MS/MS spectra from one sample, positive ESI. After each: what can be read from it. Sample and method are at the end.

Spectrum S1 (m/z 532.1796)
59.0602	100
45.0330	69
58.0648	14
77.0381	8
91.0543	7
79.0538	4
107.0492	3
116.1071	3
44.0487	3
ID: By mass alone: 91.0543 C7H7+, 59.0602 C2H7N2+, 58.0648 C3H8N+. RT = 5.3 min

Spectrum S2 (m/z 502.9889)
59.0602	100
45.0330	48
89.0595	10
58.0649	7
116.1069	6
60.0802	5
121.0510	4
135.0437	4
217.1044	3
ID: By mass alone: 116.1069 C6H14NO+, 89.0595 C4H9O2+, 59.0602 C2H7N2+, 58.0649 C3H8N+. RT = 5.3 min

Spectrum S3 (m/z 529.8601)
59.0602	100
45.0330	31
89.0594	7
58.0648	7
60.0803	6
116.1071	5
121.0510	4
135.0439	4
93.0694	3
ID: By mass alone: 116.1071 C6H14NO+, 89.0594 C4H9O2+, 59.0602 C2H7N2+, 58.0648 C3H8N+. RT = 5.3 min

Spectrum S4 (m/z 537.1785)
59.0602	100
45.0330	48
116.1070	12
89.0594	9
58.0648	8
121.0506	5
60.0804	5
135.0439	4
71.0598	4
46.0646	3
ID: By mass alone: 121.0506 C5H5N4+, 116.1070 C6H14NO+, 89.0594 C4H9O2+, 60.0804 C3H10N+, 59.0602 C2H7N2+, 58.0648 C3H8N+. RT = 5.4 min

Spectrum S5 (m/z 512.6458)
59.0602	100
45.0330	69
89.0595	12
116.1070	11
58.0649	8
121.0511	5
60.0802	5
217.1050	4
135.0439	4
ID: By mass alone: 116.1070 C6H14NO+, 89.0595 C4H9O2+, 59.0602 C2H7N2+, 58.0649 C3H8N+. RT = 5.3 min

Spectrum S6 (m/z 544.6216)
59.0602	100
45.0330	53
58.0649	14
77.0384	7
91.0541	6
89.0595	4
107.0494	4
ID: By mass alone: 91.0541 C7H7+, 77.0384 C6H5+, 59.0602 C2H7N2+, 58.0649 C3H8N+. RT = 5.3 min

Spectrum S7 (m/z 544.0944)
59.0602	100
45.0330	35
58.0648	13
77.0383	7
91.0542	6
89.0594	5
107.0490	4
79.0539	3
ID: By mass alone: 91.0542 C7H7+, 89.0594 C4H9O2+, 77.0383 C6H5+, 59.0602 C2H7N2+, 58.0648 C3H8N+. RT = 5.3 min

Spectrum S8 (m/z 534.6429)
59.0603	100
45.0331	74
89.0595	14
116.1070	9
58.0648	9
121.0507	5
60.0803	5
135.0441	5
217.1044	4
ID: By mass alone: 121.0507 C5H5N4+, 116.1070 C6H14NO+, 89.0595 C4H9O2+, 59.0603 C2H7N2+, 58.0648 C3H8N+, 45.0331 C2H5O+. RT = 5.3 min

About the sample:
Species named by the depositors: Water
Study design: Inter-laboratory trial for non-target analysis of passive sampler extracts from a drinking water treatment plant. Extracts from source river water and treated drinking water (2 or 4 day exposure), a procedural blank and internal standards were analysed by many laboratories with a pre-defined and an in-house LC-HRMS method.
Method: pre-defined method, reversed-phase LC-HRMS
Material: river water passive sampler extract
Accession: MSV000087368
